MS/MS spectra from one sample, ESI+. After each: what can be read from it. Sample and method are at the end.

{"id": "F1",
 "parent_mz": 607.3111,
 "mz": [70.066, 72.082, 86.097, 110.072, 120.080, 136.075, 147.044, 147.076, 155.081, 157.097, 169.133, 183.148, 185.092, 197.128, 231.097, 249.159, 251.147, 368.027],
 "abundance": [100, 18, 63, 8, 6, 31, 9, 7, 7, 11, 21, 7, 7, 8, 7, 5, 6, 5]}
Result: Fragments with one fitting formula: 110.072 C5H8N3+, 86.097 C5H12N+, 72.082 C4H10N+, 70.066 C4H8N+. Commonly read as 86.097 (leucine or isoleucine immonium), 70.066 (proline immonium), though other structures fit. It comes off at 8.6 min.

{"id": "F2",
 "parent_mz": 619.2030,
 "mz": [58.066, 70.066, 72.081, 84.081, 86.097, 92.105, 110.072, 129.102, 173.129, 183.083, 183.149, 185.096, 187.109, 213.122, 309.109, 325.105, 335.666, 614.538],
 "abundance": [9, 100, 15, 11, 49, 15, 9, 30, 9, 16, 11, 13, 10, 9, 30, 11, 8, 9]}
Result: Fragments with one fitting formula: 173.129 C8H17N2O2+, 110.072 C5H8N3+, 86.097 C5H12N+, 84.081 C5H10N+, 72.081 C4H10N+, 70.066 C4H8N+, 58.066 C3H8N+. Commonly read as 86.097 (leucine or isoleucine immonium), 70.066 (proline immonium), though other structures fit. It comes off at 8.6 min.

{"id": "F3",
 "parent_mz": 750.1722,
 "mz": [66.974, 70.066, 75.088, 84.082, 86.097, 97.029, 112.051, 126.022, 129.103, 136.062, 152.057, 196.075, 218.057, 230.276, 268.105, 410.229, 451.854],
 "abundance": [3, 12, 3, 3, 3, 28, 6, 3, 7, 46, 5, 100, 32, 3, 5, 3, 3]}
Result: Fragments with one fitting formula: 129.103 C6H13N2O+, 112.051 C4H6N3O+, 97.029 C5H5O2+, 70.066 C4H8N+. It comes off at 3.0 min.

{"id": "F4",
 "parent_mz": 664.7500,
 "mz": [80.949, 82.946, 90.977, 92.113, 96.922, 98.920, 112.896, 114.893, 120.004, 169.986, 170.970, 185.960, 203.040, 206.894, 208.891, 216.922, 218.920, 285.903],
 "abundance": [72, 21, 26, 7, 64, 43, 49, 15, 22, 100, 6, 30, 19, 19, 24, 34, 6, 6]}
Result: Reads as inorganic or metal-containing ion. It comes off at 2.8 min.

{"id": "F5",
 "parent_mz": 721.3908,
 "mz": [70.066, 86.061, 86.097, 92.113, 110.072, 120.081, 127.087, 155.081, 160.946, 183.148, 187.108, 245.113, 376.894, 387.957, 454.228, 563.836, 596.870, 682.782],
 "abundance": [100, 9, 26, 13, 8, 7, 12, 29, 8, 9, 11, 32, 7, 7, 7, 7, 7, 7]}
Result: Fragments with one fitting formula: 127.087 C6H11N2O+, 120.081 C8H10N+, 86.097 C5H12N+, 86.061 C4H8NO+, 70.066 C4H8N+. Commonly read as 86.097 (leucine or isoleucine immonium), 70.066 (proline immonium), though other structures fit. It comes off at 8.7 min.

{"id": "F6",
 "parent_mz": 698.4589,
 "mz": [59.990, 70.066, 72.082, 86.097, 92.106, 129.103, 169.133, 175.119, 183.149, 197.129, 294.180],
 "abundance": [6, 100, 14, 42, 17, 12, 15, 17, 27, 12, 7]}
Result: Fragments with one fitting formula: 129.103 C6H13N2O+, 86.097 C5H12N+, 72.082 C4H10N+, 70.066 C4H8N+. Commonly read as 86.097 (leucine or isoleucine immonium), 70.066 (proline immonium), though other structures fit. It comes off at 8.7 min.

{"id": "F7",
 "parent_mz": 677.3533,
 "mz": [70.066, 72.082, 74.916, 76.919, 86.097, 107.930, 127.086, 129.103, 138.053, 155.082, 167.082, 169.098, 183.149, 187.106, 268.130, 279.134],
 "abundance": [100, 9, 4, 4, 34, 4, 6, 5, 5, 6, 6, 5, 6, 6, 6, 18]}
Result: Fragments with one fitting formula: 169.098 C8H13N2O2+, 167.082 C8H11N2O2+, 155.082 C7H11N2O2+, 129.103 C6H13N2O+, 86.097 C5H12N+, 72.082 C4H10N+, 70.066 C4H8N+. Commonly read as 86.097 (leucine or isoleucine immonium), 70.066 (proline immonium), though other structures fit. It comes off at 8.9 min.

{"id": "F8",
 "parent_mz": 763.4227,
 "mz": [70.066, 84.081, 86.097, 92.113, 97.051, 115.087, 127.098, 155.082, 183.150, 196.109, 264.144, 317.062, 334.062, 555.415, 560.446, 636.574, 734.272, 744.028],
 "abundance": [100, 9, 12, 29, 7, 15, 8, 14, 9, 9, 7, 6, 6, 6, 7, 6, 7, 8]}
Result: Fragments with one fitting formula: 155.082 C7H11N2O2+, 127.098 C5H11N4+, 115.087 C5H11N2O+, 97.051 C3H5N4+, 86.097 C5H12N+, 84.081 C5H10N+, 70.066 C4H8N+. Commonly read as 70.066 (proline immonium), though other structures fit. It comes off at 9.0 min.

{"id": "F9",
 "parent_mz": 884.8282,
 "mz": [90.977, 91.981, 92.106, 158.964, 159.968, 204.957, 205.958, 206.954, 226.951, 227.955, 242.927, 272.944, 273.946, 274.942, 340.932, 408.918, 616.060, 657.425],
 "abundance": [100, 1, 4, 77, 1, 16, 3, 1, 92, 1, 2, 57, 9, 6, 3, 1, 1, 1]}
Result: Reads as salt cluster ion (C12H23O24S2PNa7K2+). It comes off at 2.7 min.

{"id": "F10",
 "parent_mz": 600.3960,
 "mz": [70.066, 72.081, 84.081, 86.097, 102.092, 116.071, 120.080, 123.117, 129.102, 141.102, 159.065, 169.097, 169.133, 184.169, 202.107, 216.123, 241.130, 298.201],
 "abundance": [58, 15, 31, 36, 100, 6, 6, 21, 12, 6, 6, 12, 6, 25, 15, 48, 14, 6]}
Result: Fragments with one fitting formula: 123.117 C9H15+, 116.071 C5H10NO2+, 102.092 C5H12NO+, 86.097 C5H12N+, 84.081 C5H10N+, 72.081 C4H10N+, 70.066 C4H8N+. Commonly read as 86.097 (leucine or isoleucine immonium), 84.081 (lysine or pipecolate immonium), 70.066 (proline immonium), though other structures fit. It comes off at 8.8 min.

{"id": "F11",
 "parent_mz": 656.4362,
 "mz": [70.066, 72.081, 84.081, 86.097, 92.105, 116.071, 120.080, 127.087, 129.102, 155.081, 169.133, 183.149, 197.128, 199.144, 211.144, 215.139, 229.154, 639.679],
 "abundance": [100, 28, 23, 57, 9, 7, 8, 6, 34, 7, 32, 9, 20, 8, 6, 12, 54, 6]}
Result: Fragments with one fitting formula: 127.087 C6H11N2O+, 116.071 C5H10NO2+, 86.097 C5H12N+, 84.081 C5H10N+, 72.081 C4H10N+, 70.066 C4H8N+. Commonly read as 86.097 (leucine or isoleucine immonium), 84.081 (lysine or pipecolate immonium), 70.066 (proline immonium), though other structures fit. It comes off at 9.0 min.

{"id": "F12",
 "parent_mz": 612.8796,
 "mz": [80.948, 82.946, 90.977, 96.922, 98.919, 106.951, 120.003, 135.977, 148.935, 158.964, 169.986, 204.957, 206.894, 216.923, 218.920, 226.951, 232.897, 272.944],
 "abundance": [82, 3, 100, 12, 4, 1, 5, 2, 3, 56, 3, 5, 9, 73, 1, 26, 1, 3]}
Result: Reads as inorganic or metal-containing ion. It comes off at 2.7 min.

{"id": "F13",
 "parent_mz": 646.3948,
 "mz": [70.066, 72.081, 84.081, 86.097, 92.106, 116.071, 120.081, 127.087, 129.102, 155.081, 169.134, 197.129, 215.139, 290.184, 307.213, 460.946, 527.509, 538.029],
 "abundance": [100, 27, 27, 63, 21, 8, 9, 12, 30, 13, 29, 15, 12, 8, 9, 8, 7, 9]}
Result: Fragments with one fitting formula: 120.081 C8H10N+, 116.071 C5H10NO2+, 86.097 C5H12N+, 84.081 C5H10N+, 72.081 C4H10N+, 70.066 C4H8N+. Commonly read as 86.097 (leucine or isoleucine immonium), 84.081 (lysine or pipecolate immonium), 70.066 (proline immonium), though other structures fit. It comes off at 9.0 min.

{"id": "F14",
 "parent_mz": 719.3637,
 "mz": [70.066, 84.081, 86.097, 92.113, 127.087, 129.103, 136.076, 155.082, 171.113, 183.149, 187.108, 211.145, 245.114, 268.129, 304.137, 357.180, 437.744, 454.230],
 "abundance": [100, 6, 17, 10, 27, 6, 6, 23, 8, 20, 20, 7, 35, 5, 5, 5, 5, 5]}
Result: Fragments with one fitting formula: 129.103 C6H13N2O+, 127.087 C6H11N2O+, 86.097 C5H12N+, 84.081 C5H10N+, 70.066 C4H8N+. Commonly read as 86.097 (leucine or isoleucine immonium), 70.066 (proline immonium), though other structures fit. It comes off at 8.8 min.

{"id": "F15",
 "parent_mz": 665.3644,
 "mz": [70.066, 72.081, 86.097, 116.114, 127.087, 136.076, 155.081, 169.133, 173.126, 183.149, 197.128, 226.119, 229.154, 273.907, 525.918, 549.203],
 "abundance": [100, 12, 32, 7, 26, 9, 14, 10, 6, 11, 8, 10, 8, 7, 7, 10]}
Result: Fragments with one fitting formula: 127.087 C6H11N2O+, 86.097 C5H12N+, 72.081 C4H10N+, 70.066 C4H8N+. Commonly read as 86.097 (leucine or isoleucine immonium), 70.066 (proline immonium), though other structures fit. It comes off at 8.9 min.

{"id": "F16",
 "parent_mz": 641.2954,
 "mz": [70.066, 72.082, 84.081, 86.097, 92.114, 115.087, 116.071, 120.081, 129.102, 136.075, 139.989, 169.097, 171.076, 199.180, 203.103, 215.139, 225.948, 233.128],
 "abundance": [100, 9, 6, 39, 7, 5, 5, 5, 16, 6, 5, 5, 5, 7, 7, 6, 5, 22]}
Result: Fragments with one fitting formula: 86.097 C5H12N+, 84.081 C5H10N+, 72.082 C4H10N+, 70.066 C4H8N+. Commonly read as 86.097 (leucine or isoleucine immonium), 70.066 (proline immonium), though other structures fit. It comes off at 8.8 min.

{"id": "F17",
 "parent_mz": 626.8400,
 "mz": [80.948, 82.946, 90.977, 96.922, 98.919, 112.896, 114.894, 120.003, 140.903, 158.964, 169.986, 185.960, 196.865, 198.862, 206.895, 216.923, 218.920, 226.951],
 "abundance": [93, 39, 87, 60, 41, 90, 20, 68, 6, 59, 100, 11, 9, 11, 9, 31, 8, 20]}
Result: Reads as inorganic or metal-containing ion. It comes off at 2.7 min.

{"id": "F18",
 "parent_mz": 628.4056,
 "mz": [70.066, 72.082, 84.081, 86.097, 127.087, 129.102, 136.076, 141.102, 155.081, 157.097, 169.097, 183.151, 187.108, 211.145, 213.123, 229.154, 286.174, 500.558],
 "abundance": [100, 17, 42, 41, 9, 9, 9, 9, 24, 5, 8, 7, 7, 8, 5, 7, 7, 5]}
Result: Fragments with one fitting formula: 86.097 C5H12N+, 84.081 C5H10N+, 72.082 C4H10N+, 70.066 C4H8N+. Commonly read as 86.097 (leucine or isoleucine immonium), 84.081 (lysine or pipecolate immonium), 70.066 (proline immonium), though other structures fit. It comes off at 8.9 min.

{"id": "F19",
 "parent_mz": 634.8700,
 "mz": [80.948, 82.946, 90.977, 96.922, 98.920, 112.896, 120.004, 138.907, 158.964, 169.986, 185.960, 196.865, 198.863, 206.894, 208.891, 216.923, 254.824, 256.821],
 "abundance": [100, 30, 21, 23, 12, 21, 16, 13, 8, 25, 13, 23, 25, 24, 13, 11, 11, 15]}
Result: Reads as inorganic or metal-containing ion. It comes off at 2.8 min.

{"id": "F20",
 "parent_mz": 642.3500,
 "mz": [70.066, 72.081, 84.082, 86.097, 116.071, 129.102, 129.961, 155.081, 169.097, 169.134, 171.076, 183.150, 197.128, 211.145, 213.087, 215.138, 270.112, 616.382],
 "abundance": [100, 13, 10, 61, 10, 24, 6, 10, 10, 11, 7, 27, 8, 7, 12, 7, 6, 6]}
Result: Fragments with one fitting formula: 116.071 C5H10NO2+, 86.097 C5H12N+, 84.082 C5H10N+, 72.081 C4H10N+, 70.066 C4H8N+. Commonly read as 86.097 (leucine or isoleucine immonium), 70.066 (proline immonium), though other structures fit. It comes off at 9.0 min.

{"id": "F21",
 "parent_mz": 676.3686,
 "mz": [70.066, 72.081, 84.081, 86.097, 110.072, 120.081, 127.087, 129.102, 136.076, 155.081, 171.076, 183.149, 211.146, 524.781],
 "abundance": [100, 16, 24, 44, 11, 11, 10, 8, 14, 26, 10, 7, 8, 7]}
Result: Fragments with one fitting formula: 136.076 C8H10NO+, 120.081 C8H10N+, 110.072 C5H8N3+, 86.097 C5H12N+, 84.081 C5H10N+, 72.081 C4H10N+, 70.066 C4H8N+. Commonly read as 86.097 (leucine or isoleucine immonium), 84.081 (lysine or pipecolate immonium), 70.066 (proline immonium), though other structures fit. It comes off at 8.8 min.

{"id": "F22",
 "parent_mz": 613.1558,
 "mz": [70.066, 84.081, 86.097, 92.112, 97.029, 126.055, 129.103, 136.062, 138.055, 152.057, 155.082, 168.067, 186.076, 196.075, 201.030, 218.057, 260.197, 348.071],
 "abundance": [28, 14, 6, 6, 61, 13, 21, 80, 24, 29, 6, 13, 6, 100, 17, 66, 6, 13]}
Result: Fragments with one fitting formula: 168.067 C8H10NO3+, 138.055 C7H8NO2+, 129.103 C6H13N2O+, 97.029 C5H5O2+, 86.097 C5H12N+, 84.081 C5H10N+, 70.066 C4H8N+. Commonly read as 70.066 (proline immonium), though other structures fit. It comes off at 3.0 min.

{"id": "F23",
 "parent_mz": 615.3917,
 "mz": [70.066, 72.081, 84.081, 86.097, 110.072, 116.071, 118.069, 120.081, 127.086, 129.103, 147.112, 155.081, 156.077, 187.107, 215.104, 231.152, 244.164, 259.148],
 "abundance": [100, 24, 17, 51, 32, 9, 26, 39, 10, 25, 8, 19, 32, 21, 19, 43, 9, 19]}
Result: Fragments with one fitting formula: 129.103 C6H13N2O+, 120.081 C8H10N+, 116.071 C5H10NO2+, 86.097 C5H12N+, 84.081 C5H10N+, 72.081 C4H10N+, 70.066 C4H8N+. Commonly read as 120.081 (phenylalanine immonium), 86.097 (leucine or isoleucine immonium), 84.081 (lysine or pipecolate immonium), though other structures fit. It comes off at 8.8 min.

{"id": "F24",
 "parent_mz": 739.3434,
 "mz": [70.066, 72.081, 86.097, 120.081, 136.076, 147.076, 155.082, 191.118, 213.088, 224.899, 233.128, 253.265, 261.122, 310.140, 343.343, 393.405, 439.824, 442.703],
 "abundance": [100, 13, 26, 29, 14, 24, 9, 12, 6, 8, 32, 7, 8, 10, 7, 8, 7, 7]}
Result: Fragments with one fitting formula: 147.076 C5H11N2O3+, 120.081 C8H10N+, 86.097 C5H12N+, 72.081 C4H10N+, 70.066 C4H8N+. Commonly read as 120.081 (phenylalanine immonium), 86.097 (leucine or isoleucine immonium), 70.066 (proline immonium), though other structures fit. It comes off at 8.9 min.

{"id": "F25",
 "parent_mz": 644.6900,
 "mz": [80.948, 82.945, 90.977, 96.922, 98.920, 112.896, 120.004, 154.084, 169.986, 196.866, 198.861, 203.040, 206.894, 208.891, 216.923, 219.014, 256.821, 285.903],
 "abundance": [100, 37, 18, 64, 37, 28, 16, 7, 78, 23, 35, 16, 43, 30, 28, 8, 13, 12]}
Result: Reads as inorganic or metal-containing ion. It comes off at 2.8 min.

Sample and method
Sample origin: Theonella swinhoei
MS platform: Q Exactive
Preparation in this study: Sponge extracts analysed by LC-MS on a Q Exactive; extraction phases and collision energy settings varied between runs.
Material: sponge tissue
Project: Theonella swinhoei (white chemotype)
Repository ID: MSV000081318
